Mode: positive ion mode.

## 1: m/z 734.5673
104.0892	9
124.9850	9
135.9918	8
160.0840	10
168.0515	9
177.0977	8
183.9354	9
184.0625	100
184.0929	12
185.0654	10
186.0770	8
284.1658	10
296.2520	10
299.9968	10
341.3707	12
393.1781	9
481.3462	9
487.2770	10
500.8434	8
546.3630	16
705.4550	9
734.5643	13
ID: Ion formula probably C40H81NO8P+. A better scan would help confirm this. Much of the strong signal is not assigned to this ion. Observed at 447 s.

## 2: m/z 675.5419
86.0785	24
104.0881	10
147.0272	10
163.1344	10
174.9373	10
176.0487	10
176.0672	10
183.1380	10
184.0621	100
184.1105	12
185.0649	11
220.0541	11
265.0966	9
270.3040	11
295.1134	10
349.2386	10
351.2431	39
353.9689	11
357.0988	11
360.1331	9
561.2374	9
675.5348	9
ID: Ion formula C37H76N2O6P+; adduct and structure open. A better scan would help confirm this. Observed at 468 s.

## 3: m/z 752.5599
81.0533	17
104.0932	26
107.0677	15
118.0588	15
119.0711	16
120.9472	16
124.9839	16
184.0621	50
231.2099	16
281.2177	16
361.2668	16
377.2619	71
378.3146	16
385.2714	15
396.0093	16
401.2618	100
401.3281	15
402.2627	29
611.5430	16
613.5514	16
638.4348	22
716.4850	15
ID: Mass differences fit C2H8NO4P to 611.5430. Fragments: 611.5430 C41H71O3+, 231.2099 C17H27+, 119.0711 C5H11O3+. Ion formula probably C43H79NO7P+. Observed at 480 s.

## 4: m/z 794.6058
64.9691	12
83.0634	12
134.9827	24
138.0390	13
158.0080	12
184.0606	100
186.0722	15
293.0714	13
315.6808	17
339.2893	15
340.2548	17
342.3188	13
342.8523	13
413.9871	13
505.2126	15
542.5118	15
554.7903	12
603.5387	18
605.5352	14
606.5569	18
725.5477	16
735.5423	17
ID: Ion formula probably C46H85NO7P+. A better scan would help confirm this. Observed at 495 s.

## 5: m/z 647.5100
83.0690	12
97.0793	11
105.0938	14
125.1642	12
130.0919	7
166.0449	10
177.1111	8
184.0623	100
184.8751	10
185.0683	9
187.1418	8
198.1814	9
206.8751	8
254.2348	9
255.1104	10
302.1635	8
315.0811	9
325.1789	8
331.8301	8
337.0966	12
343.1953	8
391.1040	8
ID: Ion formula probably C35H72N2O6P+. A better scan would help confirm this. Observed at 544 s.

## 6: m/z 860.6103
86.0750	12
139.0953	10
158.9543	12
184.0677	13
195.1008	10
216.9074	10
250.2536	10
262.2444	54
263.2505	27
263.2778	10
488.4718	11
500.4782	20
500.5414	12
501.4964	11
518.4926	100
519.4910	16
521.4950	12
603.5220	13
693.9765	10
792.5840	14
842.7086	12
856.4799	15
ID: Main product ions: 792.5840 C42H82NO12+, 518.4926 C34H64NO2+. Likely the lipid Hex2Cer 34:2;O2 (C46H85NO13, [M+H]+). Observed at 582 s.

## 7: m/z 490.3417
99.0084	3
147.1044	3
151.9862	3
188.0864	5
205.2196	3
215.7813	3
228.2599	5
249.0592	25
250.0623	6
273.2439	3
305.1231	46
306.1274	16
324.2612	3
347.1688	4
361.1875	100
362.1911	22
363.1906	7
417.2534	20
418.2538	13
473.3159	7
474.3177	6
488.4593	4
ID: Ion formula C31H44N3O2+; adduct and structure open. A better scan would help confirm this. Observed at 584 s.

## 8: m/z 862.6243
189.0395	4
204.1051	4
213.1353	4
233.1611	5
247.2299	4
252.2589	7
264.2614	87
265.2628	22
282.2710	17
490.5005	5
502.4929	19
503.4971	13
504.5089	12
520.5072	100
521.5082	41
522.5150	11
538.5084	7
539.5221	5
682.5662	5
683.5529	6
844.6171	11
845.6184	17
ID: Mass differences fit H2O to 844.6171. Assigned ions: 844.6171 C46H86NO12+, 682.5662 C40H76NO7+, 520.5072 C34H66NO2+. Likely the lipid Hex2Cer 34:1;O2 (C46H87NO13, [M+H]+). Observed at 625 s.

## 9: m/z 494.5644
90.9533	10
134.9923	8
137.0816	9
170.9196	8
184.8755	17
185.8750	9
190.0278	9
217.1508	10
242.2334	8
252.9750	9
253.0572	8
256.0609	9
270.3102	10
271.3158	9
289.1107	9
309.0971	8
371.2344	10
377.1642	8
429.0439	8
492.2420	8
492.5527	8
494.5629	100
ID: Ion formula probably C34H72N+. Observed at 626 s.

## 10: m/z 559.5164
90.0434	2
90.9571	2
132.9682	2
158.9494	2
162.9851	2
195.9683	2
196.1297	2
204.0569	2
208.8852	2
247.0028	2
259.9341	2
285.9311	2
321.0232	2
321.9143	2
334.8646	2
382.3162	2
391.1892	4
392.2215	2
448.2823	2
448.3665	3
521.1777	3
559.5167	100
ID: Ion formula probably C34H68N2NaO2+. This ion alone may not settle the call. Observed at 636 s.

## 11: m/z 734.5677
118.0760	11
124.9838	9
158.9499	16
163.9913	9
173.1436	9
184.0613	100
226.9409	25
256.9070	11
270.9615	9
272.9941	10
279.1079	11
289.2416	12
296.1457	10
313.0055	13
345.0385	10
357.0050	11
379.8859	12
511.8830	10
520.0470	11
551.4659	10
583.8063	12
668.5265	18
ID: Main product ions: 668.5265 C35H75NO8P+, 551.4659 C34H63O5+. Tentatively the lipid PC 32:0 (C40H80NO8P, [M+H]+). Observed at 717 s.

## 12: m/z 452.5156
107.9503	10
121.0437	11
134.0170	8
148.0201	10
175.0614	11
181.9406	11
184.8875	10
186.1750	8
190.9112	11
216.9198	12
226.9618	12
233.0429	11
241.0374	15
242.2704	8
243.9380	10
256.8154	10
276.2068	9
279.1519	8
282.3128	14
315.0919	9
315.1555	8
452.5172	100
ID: Ion formula probably C31H66N+. A better scan would help confirm this. Much of the strong signal is not assigned to this ion. Observed at 729 s.

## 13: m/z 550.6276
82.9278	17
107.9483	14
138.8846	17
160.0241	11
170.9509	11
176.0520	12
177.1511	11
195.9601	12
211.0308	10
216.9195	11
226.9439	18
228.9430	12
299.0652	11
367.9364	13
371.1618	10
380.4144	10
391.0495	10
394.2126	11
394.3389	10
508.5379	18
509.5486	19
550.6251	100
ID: Ion formula probably C38H80N+. Much of the strong signal is not assigned to this ion. Observed at 762 s.

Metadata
Sample origin: Homo sapiens
Acquired on: maXis
Preparation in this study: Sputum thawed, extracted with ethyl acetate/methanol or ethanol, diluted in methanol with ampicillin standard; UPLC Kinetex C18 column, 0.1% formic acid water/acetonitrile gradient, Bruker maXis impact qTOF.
Material: sputum
Method: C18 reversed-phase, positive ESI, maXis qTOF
Dataset: Cross Sectional CF Sputum Samples
